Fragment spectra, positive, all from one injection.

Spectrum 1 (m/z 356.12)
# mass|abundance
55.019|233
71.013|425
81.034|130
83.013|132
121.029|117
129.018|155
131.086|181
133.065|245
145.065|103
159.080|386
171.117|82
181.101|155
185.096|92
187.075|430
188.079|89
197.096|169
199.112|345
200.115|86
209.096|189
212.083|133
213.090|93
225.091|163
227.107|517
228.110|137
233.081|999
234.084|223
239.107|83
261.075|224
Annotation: Reads as calcium adduct ion (CaC15H26NO4S+). Eluted at 2.4 min.

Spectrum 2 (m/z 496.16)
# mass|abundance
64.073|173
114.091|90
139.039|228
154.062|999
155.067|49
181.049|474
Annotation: Fragments with one fitting formula: 139.039 C7H7O3+, 114.091 C6H12NO+. Eluted at 2.4 min.

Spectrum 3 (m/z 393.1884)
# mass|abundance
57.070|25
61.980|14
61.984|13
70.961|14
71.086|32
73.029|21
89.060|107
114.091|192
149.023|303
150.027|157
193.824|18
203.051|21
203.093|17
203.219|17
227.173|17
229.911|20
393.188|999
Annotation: Fragments with one fitting formula: 114.091 C6H12NO+, 89.060 C4H9O2+, 71.086 C5H11+. Possible markers: 89.060 (polyethylene glycol unit). Eluted at 2.4 min.

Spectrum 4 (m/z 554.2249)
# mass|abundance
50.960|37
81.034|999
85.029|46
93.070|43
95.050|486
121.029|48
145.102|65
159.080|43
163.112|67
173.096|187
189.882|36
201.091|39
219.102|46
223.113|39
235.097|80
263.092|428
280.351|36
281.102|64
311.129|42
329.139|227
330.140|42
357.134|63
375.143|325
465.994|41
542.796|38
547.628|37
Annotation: Fragments with one fitting formula: 163.112 C11H15O+, 145.102 C11H13+, 95.050 C6H7O+. Eluted at 2.4 min.

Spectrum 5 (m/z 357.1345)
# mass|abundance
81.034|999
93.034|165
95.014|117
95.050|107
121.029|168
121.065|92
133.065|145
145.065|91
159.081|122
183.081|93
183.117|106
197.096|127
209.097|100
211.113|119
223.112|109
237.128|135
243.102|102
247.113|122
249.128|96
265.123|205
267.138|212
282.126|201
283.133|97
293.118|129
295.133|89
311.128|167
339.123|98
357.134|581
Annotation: Fragments with one fitting formula: 121.065 C8H9O+, 95.050 C6H7O+, 95.014 C5H3O2+. Eluted at 2.4 min.

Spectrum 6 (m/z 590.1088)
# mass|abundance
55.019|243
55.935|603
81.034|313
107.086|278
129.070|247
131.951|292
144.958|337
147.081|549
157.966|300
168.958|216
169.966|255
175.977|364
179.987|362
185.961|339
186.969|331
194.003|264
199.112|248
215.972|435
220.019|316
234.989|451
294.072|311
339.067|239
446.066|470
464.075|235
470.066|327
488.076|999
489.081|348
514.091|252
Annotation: Fragments with one fitting formula: 129.070 C10H9+, 107.086 C8H11+, 81.034 C5H5O+. Eluted at 2.4 min.

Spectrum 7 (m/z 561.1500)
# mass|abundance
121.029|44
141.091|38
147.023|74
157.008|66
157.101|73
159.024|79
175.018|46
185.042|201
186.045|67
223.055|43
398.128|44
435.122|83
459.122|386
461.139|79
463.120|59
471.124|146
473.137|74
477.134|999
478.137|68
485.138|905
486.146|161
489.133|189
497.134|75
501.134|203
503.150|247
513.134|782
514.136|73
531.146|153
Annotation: Fragments with one fitting formula: 157.101 C12H13+. Eluted at 2.5 min.

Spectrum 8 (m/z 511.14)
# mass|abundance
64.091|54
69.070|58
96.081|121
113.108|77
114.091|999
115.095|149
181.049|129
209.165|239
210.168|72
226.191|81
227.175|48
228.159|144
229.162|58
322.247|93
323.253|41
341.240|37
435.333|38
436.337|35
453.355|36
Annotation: Fragments with one fitting formula: 114.091 C6H12NO+, 113.108 C6H13N2+, 96.081 C6H10N+. Eluted at 2.6 min.

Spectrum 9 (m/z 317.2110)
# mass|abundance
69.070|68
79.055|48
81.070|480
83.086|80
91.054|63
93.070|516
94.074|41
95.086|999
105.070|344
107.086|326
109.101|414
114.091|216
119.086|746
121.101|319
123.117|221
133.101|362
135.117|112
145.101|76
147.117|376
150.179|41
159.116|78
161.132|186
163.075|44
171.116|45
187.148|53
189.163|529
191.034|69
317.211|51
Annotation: Fragments with one fitting formula: 119.086 C9H11+, 95.086 C7H11+, 93.070 C7H9+. Eluted at 2.6 min.

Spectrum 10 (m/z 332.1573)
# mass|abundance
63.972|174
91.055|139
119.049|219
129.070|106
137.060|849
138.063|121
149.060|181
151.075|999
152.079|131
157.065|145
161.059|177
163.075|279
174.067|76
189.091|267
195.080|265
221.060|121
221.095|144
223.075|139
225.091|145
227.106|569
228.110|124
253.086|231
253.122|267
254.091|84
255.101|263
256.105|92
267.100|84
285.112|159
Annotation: C19H23O5+; most likely C19H22O5 as [M+H]+. No structure assigned. What was isolated is the M+1 isotope of that ion. Eluted at 2.7 min.

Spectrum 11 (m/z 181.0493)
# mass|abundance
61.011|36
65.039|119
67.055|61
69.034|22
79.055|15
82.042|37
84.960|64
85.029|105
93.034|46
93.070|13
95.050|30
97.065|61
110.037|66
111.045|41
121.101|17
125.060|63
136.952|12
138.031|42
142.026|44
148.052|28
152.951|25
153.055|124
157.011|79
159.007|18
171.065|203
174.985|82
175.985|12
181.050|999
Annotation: Fragments with one fitting formula: 153.055 C8H9O3+, 85.029 C4H5O2+, 65.039 C5H5+. Eluted at 2.7 min.

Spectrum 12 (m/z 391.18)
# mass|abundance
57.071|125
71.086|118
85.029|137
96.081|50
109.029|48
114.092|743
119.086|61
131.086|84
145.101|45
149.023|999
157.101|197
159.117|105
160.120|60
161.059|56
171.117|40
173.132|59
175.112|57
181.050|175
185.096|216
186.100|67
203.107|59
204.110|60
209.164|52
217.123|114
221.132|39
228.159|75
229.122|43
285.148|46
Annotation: Fragments with one fitting formula: 157.101 C12H13+, 114.092 C6H12NO+, 85.029 C4H5O2+. Eluted at 2.7 min.

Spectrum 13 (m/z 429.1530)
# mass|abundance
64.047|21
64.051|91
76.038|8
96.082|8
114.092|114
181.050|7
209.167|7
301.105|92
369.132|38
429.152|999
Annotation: Fragments with one fitting formula: 114.092 C6H12NO+. Eluted at 2.7 min.

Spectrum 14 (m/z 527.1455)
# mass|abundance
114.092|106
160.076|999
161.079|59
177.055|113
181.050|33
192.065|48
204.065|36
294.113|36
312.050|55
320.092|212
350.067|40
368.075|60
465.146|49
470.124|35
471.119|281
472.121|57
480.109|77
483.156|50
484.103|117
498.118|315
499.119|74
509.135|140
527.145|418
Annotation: Fragments with one fitting formula: 114.092 C6H12NO+. Eluted at 2.7 min.

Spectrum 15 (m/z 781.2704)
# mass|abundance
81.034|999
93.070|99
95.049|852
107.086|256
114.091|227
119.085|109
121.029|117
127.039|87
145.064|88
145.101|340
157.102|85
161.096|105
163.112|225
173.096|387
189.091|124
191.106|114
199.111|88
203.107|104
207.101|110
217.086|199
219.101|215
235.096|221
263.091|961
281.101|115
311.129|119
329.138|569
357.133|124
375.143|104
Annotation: Fragments with one fitting formula: 107.086 C8H11+, 95.049 C6H7O+, 81.034 C5H5O+. Eluted at 2.7 min.

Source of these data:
Organism: Euphorbiaceae
Acquired on: Q-Exactive Plus
Preparation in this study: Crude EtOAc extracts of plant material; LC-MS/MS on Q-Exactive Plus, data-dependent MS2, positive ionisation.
Sample metadata: extract: ethyl acetate; material: plant crude extract; setting: New Caledonia; method: Q-Exactive Plus, ddMS2, positive mode
Title: New Caledonian Euphorbiaceae part2
